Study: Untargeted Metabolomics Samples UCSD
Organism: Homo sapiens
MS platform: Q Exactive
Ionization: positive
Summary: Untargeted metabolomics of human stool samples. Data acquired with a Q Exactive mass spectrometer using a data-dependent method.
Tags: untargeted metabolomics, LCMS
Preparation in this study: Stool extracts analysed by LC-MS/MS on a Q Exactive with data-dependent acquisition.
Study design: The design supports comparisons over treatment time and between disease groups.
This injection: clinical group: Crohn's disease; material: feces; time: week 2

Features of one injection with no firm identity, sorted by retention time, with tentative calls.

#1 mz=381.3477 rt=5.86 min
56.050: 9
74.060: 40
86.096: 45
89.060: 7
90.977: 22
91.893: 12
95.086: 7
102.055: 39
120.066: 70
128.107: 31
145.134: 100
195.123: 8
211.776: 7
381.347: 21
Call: Ion formula probably C23H45N2O2+. Estimated probability 0.70.
Assigned peaks: 381.347 C23H45N2O2+ precursor; 145.134 C7H17N2O+; 128.107 C7H14NO+; 102.055 C4H8NO2+; 95.086 C7H11+; 86.096 C5H12N+; 74.060 C3H8NO+; 56.050 C3H6N+

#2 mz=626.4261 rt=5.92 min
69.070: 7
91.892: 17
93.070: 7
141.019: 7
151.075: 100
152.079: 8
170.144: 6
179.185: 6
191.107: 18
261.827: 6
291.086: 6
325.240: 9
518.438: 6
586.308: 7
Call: C34H60NO9+; most likely C34H56O9 as [M+NH4]+. No structure assigned. This scan alone may not settle the call. Estimated probability 0.91.
Assigned peaks: 191.107 C12H15O2+; 151.075 C9H11O2+; 141.019 C6H5O4+; 93.070 C7H9+; 69.070 C5H9+

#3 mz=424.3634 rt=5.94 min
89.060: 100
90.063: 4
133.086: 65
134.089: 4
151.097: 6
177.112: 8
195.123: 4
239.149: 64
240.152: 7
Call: [M+NH4]+ of C22H46O6; probably Laureth-5, CCCCCCCCCCCCOCCOCCOCCOCCOCCO or a near isomer. Estimated probability 0.78.
Assigned peaks: 239.149 C10H23O6+; 195.123 C8H19O5+; 151.097 C6H15O4+
Chance of each structure for C22H46O6 [M+NH4]+: Laureth-5, CCCCCCCCCCCCOCCOCCOCCOCCOCCO (49%); CCCCCCCCCCC(C)OCCOCCOCCOCCOCCO (17%); CCCCCCCCCC(CC)OCCOCCOCCOCCOCCO (9%); CCCCCCCC(CCCC)OCCOCCOCCOCCOCCO (4%); something else (21%)

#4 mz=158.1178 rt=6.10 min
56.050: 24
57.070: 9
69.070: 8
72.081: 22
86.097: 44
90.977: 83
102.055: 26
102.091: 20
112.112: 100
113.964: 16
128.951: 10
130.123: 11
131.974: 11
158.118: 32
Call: C8H16NO2+; most likely C8H15NO2 as [M+H]+. No structure assigned. Estimated probability 0.88.
Assigned peaks: 158.118 C8H16NO2+ precursor; 130.123 C7H16NO+ (loss of CO); 112.112 C7H14N+ (loss of CH2O2); 102.091 C5H12NO+ (loss of C3H4O); 102.055 C4H8NO2+ (loss of C4H8); 86.097 C5H12N+ (loss of C3H4O2); 72.081 C4H10N+ (loss of C4H6O2); 69.070 C5H9+ (loss of C3H7NO2); 57.070 C4H9+; 56.050 C3H6N+
Chance of each structure for C8H15NO2 [M+H]+: 2-(ethenylamino)-4-methylpentanoic acid, C=CNC(CC(C)C)C(=O)O (7%); 2-methyl-4-(2-methylpropyl)-1,3-oxazolidin-5-one, CC(C)CC1NC(C)OC1=O (7%); something else (86%)

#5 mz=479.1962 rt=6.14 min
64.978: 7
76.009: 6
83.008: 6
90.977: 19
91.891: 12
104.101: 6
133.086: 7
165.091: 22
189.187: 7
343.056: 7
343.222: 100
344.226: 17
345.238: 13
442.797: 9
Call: By mass alone: 165.091 C10H13O2+, 133.086 C6H13O3+. No confident formula. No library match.

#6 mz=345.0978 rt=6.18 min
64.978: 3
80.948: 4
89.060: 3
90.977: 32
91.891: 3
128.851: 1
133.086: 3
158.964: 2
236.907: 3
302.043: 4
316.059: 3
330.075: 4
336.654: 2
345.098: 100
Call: By mass alone: 133.086 C6H13O3+, 89.060 C4H9O2+. No confident formula. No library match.

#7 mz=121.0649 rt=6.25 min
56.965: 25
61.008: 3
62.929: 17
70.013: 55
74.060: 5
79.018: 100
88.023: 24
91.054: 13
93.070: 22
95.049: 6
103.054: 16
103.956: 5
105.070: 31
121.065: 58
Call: The ion is C8H9O+. May be an in-source fragment.

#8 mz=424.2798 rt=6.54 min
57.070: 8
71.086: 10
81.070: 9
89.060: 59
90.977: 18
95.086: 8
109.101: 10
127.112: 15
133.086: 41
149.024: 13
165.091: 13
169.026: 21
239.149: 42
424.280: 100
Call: By mass alone: 165.091 C10H13O2+, 133.086 C6H13O3+, 127.112 C8H15O+, 109.101 C8H13+, 95.086 C7H11+, 89.060 C4H9O2+, 81.070 C6H9+, 71.086 C5H11+, 57.070 C4H9+. No confident formula. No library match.
